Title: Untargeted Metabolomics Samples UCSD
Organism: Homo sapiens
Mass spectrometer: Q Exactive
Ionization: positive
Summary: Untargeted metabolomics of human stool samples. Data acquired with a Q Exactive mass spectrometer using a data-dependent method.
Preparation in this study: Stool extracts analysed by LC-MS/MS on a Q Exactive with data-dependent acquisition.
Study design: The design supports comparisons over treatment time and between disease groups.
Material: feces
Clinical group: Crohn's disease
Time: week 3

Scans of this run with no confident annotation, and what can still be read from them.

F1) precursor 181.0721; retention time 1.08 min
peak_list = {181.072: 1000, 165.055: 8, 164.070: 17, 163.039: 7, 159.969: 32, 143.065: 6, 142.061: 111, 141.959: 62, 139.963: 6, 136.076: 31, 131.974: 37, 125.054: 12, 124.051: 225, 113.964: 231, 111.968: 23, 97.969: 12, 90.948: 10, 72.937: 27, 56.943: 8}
Composition C7H9N4O2+; not identified further.

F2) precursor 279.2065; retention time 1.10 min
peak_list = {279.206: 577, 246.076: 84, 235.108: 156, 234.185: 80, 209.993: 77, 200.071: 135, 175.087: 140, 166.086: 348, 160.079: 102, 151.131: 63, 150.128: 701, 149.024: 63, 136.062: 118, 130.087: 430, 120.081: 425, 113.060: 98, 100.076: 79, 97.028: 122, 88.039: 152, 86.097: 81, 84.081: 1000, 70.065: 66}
Composition C16H27N2O2+; not identified further. Likely class: Carboxylic acids and derivatives. A better scan would help confirm this.
Peak assignments: 70.065 C4H8N+; 84.081 C5H10N+; 86.097 C5H12N+; 88.039 C3H6NO2+; 97.028 C5H5O2+; 100.076 C5H10NO+; 113.060 C6H9O2+; 120.081 C8H10N+; 130.087 C6H12NO2+; 150.128 C10H16N+; 166.086 C9H12NO2+; 234.185 C15H24NO+ (CH3NO lost); 279.206 precursor

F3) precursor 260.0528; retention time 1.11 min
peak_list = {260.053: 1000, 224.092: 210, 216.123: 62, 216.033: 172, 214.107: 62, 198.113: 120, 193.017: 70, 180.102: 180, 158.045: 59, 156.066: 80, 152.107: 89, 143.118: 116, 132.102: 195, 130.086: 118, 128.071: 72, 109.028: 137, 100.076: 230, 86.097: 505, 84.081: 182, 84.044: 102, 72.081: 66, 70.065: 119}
Tentative composition C11H11NNaO5+. Another ion of the same compound would help confirm this.

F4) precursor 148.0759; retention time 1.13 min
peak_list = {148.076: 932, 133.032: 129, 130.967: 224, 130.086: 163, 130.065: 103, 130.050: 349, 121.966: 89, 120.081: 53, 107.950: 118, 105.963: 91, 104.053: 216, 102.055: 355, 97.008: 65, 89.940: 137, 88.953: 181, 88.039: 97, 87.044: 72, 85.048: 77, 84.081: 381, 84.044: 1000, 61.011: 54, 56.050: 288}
Likely formula C9H9NO ([M+H]+, ion C9H10NO+).

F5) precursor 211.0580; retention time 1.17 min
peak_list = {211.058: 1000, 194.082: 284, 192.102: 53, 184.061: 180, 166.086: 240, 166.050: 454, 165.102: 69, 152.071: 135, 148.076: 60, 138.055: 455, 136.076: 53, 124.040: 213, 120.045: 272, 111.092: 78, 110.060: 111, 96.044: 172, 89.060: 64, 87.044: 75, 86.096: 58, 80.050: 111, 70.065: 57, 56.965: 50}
Fragments with one fitting formula: 138.055 C7H8NO2+, 89.060 C4H9O2+, 87.044 C4H7O2+, 80.050 C5H6N+.

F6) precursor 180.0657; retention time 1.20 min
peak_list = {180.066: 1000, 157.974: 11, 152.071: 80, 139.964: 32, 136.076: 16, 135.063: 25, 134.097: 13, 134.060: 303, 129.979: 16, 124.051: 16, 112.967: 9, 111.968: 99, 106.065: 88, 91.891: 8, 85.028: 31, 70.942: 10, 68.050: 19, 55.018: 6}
Tentative composition C9H10NO3+. Another ion of the same compound would help confirm this.
Peak assignments: 68.050 C4H6N+; 85.028 C4H5O2+ (C5H5NO lost); 106.065 C7H8N+ (C2H2O3 lost); 134.060 C8H8NO+ (CH2O2 lost); 136.076 C8H10NO+ (CO2 lost); 152.071 C8H10NO2+ (CO lost); 180.066 precursor

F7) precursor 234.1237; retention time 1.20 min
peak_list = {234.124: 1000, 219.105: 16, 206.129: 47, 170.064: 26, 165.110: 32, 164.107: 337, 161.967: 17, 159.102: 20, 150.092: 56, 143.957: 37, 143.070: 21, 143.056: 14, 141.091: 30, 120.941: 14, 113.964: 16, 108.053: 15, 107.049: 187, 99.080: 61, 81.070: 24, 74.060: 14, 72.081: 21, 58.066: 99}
Likely formula C12H15N3O2 ([M+H]+, ion C12H16N3O2+).
Peak assignments: 58.066 C3H8N+; 72.081 C4H10N+; 74.060 C3H8NO+; 81.070 C6H9+; 99.080 C6H11O+; 107.049 C7H7O+; 141.091 C8H13O2+ (C4H3N3 lost); 150.092 C9H12NO+ (C3H4N2O lost); 164.107 C10H14NO+ (C2H2N2O lost); 206.129 C11H16N3O+ (CO lost); 234.124 precursor
Candidates for C12H15N3O2 [M+H]+, with the chance of each: CC1(C)C(=O)NC(=N)N1Cc1cccc(O)c1 (0.05); CN1C(N)=NC(=O)C1(C)Cc1ccc(O)cc1 (in silico) (0.05); CC1(CCc2ccc(O)cc2)NC(=O)NC1=N (0.03); none of these (0.87)

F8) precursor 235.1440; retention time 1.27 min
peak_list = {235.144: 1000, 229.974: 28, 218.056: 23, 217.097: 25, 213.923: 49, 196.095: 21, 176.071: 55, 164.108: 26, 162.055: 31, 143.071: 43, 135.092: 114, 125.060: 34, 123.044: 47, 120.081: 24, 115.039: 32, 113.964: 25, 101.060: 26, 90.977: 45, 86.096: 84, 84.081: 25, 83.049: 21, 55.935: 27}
Tentative composition C13H19N2O2+.
Peak assignments: 83.049 C5H7O+; 84.081 C5H10N+; 86.096 C5H12N+; 101.060 C5H9O2+; 120.081 C8H10N+; 123.044 C7H7O2+; 125.060 C7H9O2+; 135.092 C8H11N2+; 162.055 C9H8NO2+ (C4H11N lost); 164.108 C10H14NO+ (C3H5NO lost); 176.071 C10H10NO2+ (C3H9N lost); 235.144 precursor

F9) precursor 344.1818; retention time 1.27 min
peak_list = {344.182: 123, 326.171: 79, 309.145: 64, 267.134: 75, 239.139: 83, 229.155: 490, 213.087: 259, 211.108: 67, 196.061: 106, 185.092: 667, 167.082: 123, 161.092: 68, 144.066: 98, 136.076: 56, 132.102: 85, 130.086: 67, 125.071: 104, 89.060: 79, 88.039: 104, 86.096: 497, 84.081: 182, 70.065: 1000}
Tentatively Asp-Pro-Ile, CCC(C)C(NC(=O)C1CCCN1C(=O)C(N)CC(=O)O)C(=O)O or a related isomer (C15H25N3O6, [M+H]+).
Peak assignments: 70.065 C4H8N+; 84.081 C5H10N+; 86.096 C5H12N+; 88.039 C3H6NO2+; 89.060 C4H9O2+; 125.071 C6H9N2O+; 130.086 C6H12NO2+; 132.102 C6H14NO2+; 136.076 C8H10NO+; 144.066 C6H10NO3+; 161.092 C6H13N2O3+; 167.082 C8H11N2O2+; 185.092 C8H13N2O3+; 196.061 C9H10NO4+; 211.108 C10H15N2O3+; 213.087 C9H13N2O4+; 229.155 C11H21N2O3+; 239.139 C12H19N2O3+; 267.134 C13H19N2O4+ (C2H7NO2 lost); 309.145 C15H21N2O5+ (H2O + NH3 lost); 326.171 C15H24N3O5+ (H2O lost); 344.182 precursor
Candidates for C15H25N3O6 [M+H]+, with the chance of each: Asp-Pro-Ile, CCC(C)C(NC(=O)C1CCCN1C(=O)C(N)CC(=O)O)C(=O)O (0.24); Asp-Pro-Leu, CC(C)CC(NC(=O)C1CCCN1C(=O)C(N)CC(=O)O)C(=O)O (0.16); none of these (0.60)

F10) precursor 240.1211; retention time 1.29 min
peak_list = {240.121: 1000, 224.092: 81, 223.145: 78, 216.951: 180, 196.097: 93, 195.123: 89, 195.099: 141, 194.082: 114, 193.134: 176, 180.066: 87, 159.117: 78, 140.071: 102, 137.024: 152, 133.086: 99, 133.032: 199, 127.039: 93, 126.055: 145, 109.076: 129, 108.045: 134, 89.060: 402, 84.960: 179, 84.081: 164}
Tentative composition C10H19NNaO4+. Another ion of the same compound would help confirm this.

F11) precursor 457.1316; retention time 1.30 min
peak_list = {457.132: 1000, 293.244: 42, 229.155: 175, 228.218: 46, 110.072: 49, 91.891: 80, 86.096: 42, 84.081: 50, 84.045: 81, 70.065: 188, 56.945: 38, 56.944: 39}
Fragments with one fitting formula: 110.072 C5H8N3+, 86.096 C5H12N+, 84.081 C5H10N+, 84.045 C4H6NO+, 70.065 C4H8N+. Commonly read as 110.072 (histidine immonium), 86.096 (leucine or isoleucine immonium), 84.081 (lysine or pipecolate immonium), though other structures fit. Ranked ion formulas (unconfirmed): C16H21N6O10+ (score 0.30, explains 62%).

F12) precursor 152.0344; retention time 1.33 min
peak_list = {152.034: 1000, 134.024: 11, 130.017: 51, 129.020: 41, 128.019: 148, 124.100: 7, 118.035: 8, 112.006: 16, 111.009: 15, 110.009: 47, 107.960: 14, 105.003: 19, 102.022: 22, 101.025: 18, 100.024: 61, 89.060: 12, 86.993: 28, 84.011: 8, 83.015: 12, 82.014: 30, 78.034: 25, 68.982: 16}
Composition C7H6NO3+; not identified further. Possibly formed in the source.

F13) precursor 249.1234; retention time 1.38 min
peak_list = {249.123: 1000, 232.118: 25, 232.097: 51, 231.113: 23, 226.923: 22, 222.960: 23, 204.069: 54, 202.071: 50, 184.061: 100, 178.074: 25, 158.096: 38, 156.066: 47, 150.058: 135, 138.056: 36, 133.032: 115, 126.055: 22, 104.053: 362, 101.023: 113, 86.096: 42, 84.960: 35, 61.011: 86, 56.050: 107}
Composition C13H17N2O3+; not identified further. A better scan would help confirm this.

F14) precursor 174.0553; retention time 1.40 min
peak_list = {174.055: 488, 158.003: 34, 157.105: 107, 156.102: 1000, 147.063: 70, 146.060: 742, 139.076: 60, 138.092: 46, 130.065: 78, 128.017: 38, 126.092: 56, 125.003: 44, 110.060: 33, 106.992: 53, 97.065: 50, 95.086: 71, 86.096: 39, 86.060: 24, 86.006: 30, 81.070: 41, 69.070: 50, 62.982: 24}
Likely formula C10H7NO2 ([M+H]+, ion C10H8NO2+).

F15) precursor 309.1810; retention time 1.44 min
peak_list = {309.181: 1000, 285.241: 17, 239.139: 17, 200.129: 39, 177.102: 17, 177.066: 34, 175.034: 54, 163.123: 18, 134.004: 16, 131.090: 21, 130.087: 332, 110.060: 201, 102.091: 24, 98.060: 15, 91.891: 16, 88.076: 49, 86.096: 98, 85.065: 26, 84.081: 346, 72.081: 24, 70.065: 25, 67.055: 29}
Tentative composition C16H25N2O4+.
Peak assignments: 67.055 C5H7+; 70.065 C4H8N+; 72.081 C4H10N+; 84.081 C5H10N+; 85.065 C5H9O+; 86.096 C5H12N+; 88.076 C4H10NO+; 98.060 C5H8NO+; 102.091 C5H12NO+; 110.060 C6H8NO+; 130.087 C6H12NO2+; 163.123 C10H15N2+; 177.066 C9H9N2O2+; 177.102 C10H13N2O+; 200.129 C10H18NO3+; 239.139 C12H19N2O3+ (C4H6O lost); 309.181 precursor

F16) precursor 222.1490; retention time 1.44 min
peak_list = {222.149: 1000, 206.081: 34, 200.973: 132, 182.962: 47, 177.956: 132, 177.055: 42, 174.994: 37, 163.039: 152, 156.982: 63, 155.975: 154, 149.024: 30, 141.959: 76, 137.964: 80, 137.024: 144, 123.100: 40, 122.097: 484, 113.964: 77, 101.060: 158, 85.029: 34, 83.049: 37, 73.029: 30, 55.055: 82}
Composition C13H20NO2+; not identified further.

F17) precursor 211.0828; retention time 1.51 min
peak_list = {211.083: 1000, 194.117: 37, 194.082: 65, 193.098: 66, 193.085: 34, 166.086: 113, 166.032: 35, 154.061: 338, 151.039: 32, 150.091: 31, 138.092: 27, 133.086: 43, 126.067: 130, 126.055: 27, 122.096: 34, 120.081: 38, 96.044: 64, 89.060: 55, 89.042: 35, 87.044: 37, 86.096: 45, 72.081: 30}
[M+H]+ of C8H10N4O3; best candidate, uncertain: 1,3,7-trimethyluric acid, Cn1c(=O)c2c(nc(O)n2C)n(C)c1=O.
Peak assignments: 87.044 C4H7O2+; 89.060 C4H9O2+; 96.044 C5H6NO+; 126.055 C6H8NO2+ (C2H3N3O lost); 126.067 C5H8N3O+ (C3H3NO2 lost); 154.061 C6H8N3O2+ (C2H3NO lost); 211.083 precursor
Candidates for C8H10N4O3 [M+H]+, with the chance of each: 1,3,7-trimethyluric acid, Cn1c(=O)c2c(nc(O)n2C)n(C)c1=O (0.58); 1,3,9-trimethyluric acid, Cn1c(=O)c2[nH]c(=O)n(C)c2n(C)c1=O (0.08); none of these (0.34)

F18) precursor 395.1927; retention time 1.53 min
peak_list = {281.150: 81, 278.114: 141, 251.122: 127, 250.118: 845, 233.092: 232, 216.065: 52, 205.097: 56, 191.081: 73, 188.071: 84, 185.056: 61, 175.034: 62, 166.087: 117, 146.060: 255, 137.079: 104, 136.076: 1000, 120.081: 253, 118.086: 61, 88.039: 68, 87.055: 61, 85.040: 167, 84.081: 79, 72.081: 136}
Tentatively Asn-Tyr-Val, CC(C)C(NC(=O)C(Cc1ccc(O)cc1)NC(=O)C(N)CC(N)=O)C(=O)O or a related isomer (C18H26N4O6, [M+H]+).
Peak assignments: 72.081 C4H10N+; 84.081 C5H10N+; 85.040 C3H5N2O+; 87.055 C3H7N2O+; 88.039 C3H6NO2+; 118.086 C5H12NO2+; 120.081 C8H10N+; 136.076 C8H10NO+; 146.060 C9H8NO+; 166.087 C9H12NO2+; 175.034 C5H7N2O5+; 185.056 C7H9N2O4+; 188.071 C11H10NO2+; 191.081 C10H11N2O2+; 205.097 C11H13N2O2+; 216.065 C12H10NO3+; 233.092 C12H13N2O3+; 250.118 C12H16N3O3+; 278.114 C13H16N3O4+; 281.150 C14H21N2O4+
Candidates for C18H26N4O6 [M+H]+, with the chance of each: Asn-Tyr-Val, CC(C)C(NC(=O)C(Cc1ccc(O)cc1)NC(=O)C(N)CC(N)=O)C(=O)O (0.62); Tyr-Asn-Val, CC(C)C(NC(=O)C(CC(N)=O)NC(=O)C(N)Cc1ccc(O)cc1)C(=O)O (0.04); none of these (0.34)

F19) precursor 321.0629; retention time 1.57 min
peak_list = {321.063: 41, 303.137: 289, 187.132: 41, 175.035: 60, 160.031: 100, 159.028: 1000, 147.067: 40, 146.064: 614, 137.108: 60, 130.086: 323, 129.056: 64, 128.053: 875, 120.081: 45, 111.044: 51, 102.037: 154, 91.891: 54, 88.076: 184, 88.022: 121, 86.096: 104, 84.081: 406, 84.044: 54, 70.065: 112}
[M+Na]+ of C11H14N4O4S; best candidate, uncertain: 5'-Methylthioinosine, CSCC1OC(n2cnc3c(=O)[nH]cnc32)C(O)C1O. A better scan would help confirm this.
Peak assignments: 70.065 C4H8N+; 84.044 C4H6NO+; 84.081 C5H10N+; 86.096 C5H12N+; 88.022 C3H6NS+; 88.076 C4H10NO+; 102.037 C4H8NS+; 111.044 C6H7O2+; 120.081 C8H10N+; 128.053 C6H10NS+; 130.086 C6H12NO2+; 137.108 C8H13N2+; 146.064 C6H12NOS+; 159.028 C5H4N4NaO+; 321.063 precursor
Candidates for C11H14N4O4S [M+Na]+, with the chance of each: 5'-Methylthioinosine, CSCC1OC(n2cnc3c(=O)[nH]cnc32)C(O)C1O (0.50); CC1(n2cnc3c(=O)[nH]cnc32)OC(CO)C(O)C1S (0.04); CSC1OC(Cn2cnc3c(=O)[nH]cnc32)C(O)C1O (0.03); none of these (0.43)

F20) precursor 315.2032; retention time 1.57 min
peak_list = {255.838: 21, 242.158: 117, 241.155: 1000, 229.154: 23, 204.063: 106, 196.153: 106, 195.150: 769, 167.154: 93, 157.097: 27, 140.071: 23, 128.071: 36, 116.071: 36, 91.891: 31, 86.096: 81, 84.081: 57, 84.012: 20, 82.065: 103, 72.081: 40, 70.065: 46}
Fragments with one fitting formula: 167.154 C10H19N2+, 86.096 C5H12N+, 84.081 C5H10N+, 82.065 C5H8N+.

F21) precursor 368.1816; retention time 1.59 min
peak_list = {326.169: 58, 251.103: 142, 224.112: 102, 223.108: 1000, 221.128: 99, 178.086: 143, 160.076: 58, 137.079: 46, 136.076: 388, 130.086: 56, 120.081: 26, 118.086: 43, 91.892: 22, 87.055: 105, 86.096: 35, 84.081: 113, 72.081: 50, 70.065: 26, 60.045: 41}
[M+H]+ of C17H25N3O6; probably Ser-Tyr-Val, CC(C)C(NC(=O)C(Cc1ccc(O)cc1)NC(=O)C(N)CO)C(=O)O or a near isomer.
Peak assignments: 60.045 C2H6NO+; 72.081 C4H10N+; 84.081 C5H10N+; 87.055 C3H7N2O+; 118.086 C5H12NO2+; 130.086 C6H12NO2+; 136.076 C8H10NO+; 160.076 C10H10NO+; 178.086 C10H12NO2+; 221.128 C12H17N2O2+; 223.108 C11H15N2O3+; 251.103 C12H15N2O4+
Candidates for C17H25N3O6 [M+H]+, with the chance of each: Ser-Tyr-Val, CC(C)C(NC(=O)C(Cc1ccc(O)cc1)NC(=O)C(N)CO)C(=O)O (0.72); Tyr-Ser-Val, CC(C)C(NC(=O)C(CO)NC(=O)C(N)Cc1ccc(O)cc1)C(=O)O (0.07); none of these (0.21)

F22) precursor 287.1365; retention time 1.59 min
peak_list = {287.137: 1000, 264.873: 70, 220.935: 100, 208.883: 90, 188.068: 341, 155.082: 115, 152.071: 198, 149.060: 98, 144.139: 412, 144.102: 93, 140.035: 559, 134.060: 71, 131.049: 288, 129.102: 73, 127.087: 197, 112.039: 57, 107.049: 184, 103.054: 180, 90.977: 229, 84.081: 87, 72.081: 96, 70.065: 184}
Tentative composition C14H20N2NaO3+. A better scan would help confirm this.
Peak assignments: 70.065 C4H8N+; 72.081 C4H10N+; 84.081 C5H10N+; 103.054 C8H7+; 107.049 C7H7O+; 112.039 C5H6NO2+; 127.087 C6H11N2O+; 129.102 C6H13N2O+; 131.049 C9H7O+; 134.060 C8H8NO+; 140.035 C6H6NO3+; 144.102 C7H14NO2+; 144.139 C8H18NO+; 149.060 C9H9O2+; 152.071 C8H10NO2+; 155.082 C7H11N2O2+; 188.068 C9H11NNaO2+ (C5H9NO lost); 287.137 precursor
